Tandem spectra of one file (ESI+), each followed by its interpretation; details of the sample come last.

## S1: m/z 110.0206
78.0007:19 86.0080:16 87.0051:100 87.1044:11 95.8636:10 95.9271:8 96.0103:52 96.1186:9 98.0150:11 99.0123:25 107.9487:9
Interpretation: Likely magnesium adduct ion: MgC2H4N3O+. A better scan would help confirm this. (p = 0.89). tR 2.4 min.

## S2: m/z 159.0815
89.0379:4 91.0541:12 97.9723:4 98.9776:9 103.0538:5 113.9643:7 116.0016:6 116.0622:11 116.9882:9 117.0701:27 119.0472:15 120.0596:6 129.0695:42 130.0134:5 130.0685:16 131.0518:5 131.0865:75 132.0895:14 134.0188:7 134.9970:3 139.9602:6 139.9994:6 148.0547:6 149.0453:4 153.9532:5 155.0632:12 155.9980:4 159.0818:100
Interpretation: Mass differences fit CO to 131.0865, C2H2O to 117.0701. Formula candidates: C11H11O+ (42% of fragment height). Under C11H11O+: assigned ions: 131.0865 C10H11+, 129.0695 C10H9+, 117.0701 C9H9+, 103.0538 C8H7+, 91.0541 C7H7+, 89.0379 C7H5+. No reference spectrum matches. tR 2.2 min.

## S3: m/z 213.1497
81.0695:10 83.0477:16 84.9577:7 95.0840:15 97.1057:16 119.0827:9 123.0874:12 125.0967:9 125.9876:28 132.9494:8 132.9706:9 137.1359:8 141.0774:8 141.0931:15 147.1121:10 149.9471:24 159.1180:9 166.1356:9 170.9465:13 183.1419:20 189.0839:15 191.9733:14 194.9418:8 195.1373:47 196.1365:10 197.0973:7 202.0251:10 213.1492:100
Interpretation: Tentative composition C12H21O3+. tR 2.4 min.

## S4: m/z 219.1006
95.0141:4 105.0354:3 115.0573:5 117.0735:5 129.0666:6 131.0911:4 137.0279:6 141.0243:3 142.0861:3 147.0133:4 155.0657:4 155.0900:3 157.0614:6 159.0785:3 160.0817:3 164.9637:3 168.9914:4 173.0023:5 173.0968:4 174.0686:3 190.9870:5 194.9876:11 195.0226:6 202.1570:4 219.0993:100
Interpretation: Tentative composition C13H15O3+. A better scan would help confirm this. tR 2.3 min.

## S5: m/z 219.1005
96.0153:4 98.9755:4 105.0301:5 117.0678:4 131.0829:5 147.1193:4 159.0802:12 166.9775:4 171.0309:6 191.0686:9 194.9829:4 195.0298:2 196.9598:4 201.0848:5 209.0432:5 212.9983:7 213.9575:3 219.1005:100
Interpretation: Tentative composition C11H16NaO3+. A better scan would help confirm this. tR 2.2 min.

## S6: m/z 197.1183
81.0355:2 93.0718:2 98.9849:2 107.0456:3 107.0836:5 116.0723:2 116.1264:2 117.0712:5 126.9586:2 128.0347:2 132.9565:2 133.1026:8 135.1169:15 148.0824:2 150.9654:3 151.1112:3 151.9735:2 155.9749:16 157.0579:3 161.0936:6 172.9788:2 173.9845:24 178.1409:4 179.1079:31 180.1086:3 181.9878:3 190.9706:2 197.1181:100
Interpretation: The ion is C11H17O3+. A better scan would help confirm this. tR 2.3 min.

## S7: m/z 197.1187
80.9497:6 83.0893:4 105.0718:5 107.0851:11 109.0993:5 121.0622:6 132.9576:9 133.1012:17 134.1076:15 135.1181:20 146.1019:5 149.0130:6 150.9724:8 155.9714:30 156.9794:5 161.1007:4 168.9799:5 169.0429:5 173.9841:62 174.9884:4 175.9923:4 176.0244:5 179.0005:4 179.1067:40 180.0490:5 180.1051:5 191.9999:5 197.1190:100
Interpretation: No confident formula. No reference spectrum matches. tR 2.3 min.

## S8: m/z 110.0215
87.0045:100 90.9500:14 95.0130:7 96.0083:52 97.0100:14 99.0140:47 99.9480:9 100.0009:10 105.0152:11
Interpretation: No confident formula. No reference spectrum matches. tR 2.4 min.

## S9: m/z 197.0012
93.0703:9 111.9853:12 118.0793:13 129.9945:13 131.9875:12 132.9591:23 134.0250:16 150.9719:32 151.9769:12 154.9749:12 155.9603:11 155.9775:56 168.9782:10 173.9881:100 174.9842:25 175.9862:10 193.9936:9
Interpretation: Likely inorganic or metal-containing ion. (p = 0.80). tR 2.5 min.

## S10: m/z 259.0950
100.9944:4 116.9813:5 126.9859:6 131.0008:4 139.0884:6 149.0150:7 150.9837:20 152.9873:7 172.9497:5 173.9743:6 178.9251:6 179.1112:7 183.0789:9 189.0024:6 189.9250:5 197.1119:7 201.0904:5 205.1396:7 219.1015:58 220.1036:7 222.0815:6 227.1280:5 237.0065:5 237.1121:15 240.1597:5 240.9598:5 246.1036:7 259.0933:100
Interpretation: Tentative composition C13H16NaO4+. A better scan would help confirm this. tR 2.3 min.

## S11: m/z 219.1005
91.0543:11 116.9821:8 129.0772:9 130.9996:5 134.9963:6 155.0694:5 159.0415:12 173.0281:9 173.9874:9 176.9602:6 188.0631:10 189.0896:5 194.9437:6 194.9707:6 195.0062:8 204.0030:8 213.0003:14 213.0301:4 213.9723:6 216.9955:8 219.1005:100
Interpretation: Tentative composition C11H16NaO3+. A better scan would help confirm this. tR 2.2 min.

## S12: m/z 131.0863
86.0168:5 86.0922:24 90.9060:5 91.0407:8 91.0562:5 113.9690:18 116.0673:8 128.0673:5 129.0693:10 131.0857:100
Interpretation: Tentative composition C10H11+. A better scan would help confirm this. tR 2.5 min.

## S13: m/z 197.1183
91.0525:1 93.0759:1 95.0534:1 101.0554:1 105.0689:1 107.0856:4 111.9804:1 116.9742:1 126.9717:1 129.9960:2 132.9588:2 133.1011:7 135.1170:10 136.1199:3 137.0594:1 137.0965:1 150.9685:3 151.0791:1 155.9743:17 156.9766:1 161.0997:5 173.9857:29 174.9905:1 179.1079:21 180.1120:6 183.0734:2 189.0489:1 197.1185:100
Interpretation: The ion is C11H17O3+. A better scan would help confirm this. tR 2.3 min.

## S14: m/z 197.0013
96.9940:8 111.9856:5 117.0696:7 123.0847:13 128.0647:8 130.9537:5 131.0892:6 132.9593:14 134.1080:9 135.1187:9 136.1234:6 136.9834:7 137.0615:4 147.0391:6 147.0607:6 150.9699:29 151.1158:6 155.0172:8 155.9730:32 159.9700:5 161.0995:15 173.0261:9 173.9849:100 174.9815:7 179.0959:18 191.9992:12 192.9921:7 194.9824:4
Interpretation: Likely inorganic or metal-containing ion. (p = 0.80). tR 2.2 min.

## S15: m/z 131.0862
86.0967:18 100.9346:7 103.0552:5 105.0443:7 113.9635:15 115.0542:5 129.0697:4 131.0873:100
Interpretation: Mass differences fit C2H4 to 103.0552. No confident formula. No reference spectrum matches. tR 2.3 min.

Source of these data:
Mass spectrometer: maXis
Run type: blank
Study: CalTech murine model autism study
Keywords: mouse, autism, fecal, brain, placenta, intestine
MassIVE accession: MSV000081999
